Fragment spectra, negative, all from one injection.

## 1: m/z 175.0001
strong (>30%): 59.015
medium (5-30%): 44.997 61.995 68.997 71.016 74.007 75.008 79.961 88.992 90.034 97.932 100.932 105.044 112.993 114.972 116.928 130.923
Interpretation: Small ions: 75.008 C2H3O3-. Ranked ion formulas (unconfirmed): C4H3N2O6- (score 0.12, explains 29%). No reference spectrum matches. Observed at 3.1 min.

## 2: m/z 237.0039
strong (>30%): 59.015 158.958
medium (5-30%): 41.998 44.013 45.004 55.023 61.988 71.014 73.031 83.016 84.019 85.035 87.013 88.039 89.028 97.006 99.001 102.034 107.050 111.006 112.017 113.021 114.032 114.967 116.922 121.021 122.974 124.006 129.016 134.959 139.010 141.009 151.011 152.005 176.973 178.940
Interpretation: Mass differences fit C6H6 to 158.958. Small ions: 83.016 C4H3O2-, 71.014 C3H3O2-, 59.015 C2H3O2-. No confident formula. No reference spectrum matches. Observed at 3.2 min.

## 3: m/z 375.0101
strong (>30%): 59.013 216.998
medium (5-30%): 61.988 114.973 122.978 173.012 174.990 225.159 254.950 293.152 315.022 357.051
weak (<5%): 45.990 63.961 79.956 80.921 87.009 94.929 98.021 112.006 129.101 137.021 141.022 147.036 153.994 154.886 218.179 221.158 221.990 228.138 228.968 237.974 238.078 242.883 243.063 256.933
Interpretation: Small ions: 59.013 C2H3O2-. Ranked ion formulas (unconfirmed): C16H11N2O5S2- (score 0.18, explains 67%). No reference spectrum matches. Observed at 3.2 min.

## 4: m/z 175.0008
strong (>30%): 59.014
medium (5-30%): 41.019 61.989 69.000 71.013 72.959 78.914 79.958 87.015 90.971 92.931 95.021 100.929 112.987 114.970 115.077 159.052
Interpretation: Small ions: 71.013 C3H3O2-. Ranked ion formulas (unconfirmed): C4H3N2O6- (score 0.31, explains 37%). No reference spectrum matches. Observed at 3.1 min.

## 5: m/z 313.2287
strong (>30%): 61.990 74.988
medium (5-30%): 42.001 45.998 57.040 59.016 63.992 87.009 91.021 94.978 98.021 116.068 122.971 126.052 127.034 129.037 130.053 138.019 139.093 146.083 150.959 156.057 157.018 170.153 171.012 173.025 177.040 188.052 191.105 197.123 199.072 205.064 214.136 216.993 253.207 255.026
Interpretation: Small ions: 87.009 C3H3O3-. No confident formula. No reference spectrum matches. Observed at 3.1 min.

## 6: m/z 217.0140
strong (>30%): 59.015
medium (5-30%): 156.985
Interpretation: Small ions: 59.015 C2H3O2-. Ranked ion formulas (unconfirmed): C3H11N2O5P2- (score 0.09, explains 70%). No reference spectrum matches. Observed at 3.1 min.

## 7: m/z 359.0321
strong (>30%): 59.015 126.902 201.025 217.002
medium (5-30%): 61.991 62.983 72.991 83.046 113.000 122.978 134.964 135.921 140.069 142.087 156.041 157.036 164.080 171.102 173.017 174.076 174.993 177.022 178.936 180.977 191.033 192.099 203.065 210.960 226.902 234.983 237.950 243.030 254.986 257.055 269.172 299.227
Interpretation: Small ions: 59.015 C2H3O2-. No confident formula. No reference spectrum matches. Observed at 3.1 min.

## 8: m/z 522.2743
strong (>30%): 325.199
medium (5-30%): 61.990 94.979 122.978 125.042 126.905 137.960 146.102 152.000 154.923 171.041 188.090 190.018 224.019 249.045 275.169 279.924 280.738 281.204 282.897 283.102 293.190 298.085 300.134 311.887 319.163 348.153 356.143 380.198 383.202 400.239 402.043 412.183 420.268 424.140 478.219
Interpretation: Small ions: 171.041 C6H7N2O4-. No confident formula. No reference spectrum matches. Observed at 3.3 min.

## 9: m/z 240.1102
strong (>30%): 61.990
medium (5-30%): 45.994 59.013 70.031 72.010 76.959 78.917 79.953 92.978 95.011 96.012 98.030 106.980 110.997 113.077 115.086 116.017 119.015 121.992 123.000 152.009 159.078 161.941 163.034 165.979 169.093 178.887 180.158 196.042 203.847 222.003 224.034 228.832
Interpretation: Small ions: 70.031 C3H4NO-, 59.013 C2H3O2-. No confident formula. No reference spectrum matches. Observed at 3.4 min.

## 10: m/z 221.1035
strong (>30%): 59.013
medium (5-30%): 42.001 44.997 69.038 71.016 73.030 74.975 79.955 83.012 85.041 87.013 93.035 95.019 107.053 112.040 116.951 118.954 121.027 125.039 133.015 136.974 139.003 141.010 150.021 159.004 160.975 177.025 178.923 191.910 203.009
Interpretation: Small ions: 85.041 C3H5N2O-, 73.030 C3H5O2-, 71.016 C3H3O2-, 59.013 C2H3O2-. No confident formula. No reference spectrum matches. Observed at 3.3 min.

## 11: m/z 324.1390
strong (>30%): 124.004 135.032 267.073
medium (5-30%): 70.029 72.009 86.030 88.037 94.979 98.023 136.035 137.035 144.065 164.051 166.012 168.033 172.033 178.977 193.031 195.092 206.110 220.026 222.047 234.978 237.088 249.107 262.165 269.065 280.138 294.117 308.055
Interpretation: Small ions: 72.009 C2H2NO2-, 70.029 C3H4NO-. No confident formula. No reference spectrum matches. Observed at 3.4 min.

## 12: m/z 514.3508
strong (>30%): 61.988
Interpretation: Ranked ion formulas (unconfirmed): C31H48NO5- (score 0.61, explains 94%). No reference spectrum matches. Observed at 3.2 min.

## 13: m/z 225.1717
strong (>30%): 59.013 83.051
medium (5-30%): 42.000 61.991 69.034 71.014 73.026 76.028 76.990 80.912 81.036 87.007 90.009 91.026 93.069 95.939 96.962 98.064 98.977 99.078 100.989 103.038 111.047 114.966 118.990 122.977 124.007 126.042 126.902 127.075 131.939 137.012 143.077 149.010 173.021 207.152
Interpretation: Ranked ion formulas (unconfirmed): C11H21N4O- (score 0.25, explains 43%). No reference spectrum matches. Observed at 3.1 min.

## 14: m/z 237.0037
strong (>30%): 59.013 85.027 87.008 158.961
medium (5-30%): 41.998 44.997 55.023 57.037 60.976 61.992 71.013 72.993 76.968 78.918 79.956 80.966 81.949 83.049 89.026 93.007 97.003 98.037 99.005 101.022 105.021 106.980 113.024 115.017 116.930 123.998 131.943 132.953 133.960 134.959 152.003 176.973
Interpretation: Small ions: 72.993 C2HO3-. No confident formula. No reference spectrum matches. Observed at 3.1 min.

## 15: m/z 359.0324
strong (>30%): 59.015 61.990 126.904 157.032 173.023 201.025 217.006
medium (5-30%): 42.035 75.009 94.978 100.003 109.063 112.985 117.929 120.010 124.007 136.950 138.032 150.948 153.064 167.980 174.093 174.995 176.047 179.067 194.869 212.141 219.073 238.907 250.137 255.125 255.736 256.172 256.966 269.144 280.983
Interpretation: Small ions: 100.003 C3H2NO3-, 75.009 C2H3O3-, 59.015 C2H3O2-, 42.035 C2H4N-. Ranked ion formulas (unconfirmed): C16H11N2O6S- (score 0.29, explains 59%). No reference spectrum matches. Observed at 3.1 min.

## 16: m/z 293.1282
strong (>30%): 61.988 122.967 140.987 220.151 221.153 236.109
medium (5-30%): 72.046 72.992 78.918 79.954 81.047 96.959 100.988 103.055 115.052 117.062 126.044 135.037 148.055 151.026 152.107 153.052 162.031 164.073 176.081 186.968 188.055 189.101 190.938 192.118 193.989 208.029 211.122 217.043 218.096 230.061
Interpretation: Small ions: 81.047 C4H5N2-, 72.046 C3H6NO-. No confident formula. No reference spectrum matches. Observed at 3.4 min.

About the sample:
Organism or sample type: Haliotis discus hannai
Acquired on: ABI Sciex 5600 TripleTOF
Sample: treatment: 31 °C acute heat for 3 hours; acclimation: 30 °C for 62 days; material: hepatopancreas; method: negative ion mode, HILIC; chromatography: HILIC; Acquity UPLC BEH Amide (100 x 2.1mm, 1.7µm); heat exposure: group H exposure to 31°C for 3hours
Data set: Metabolomics Adaptation of Juvenile Pacific Abalone Haliotis discus hannai to Heat Stress
Repository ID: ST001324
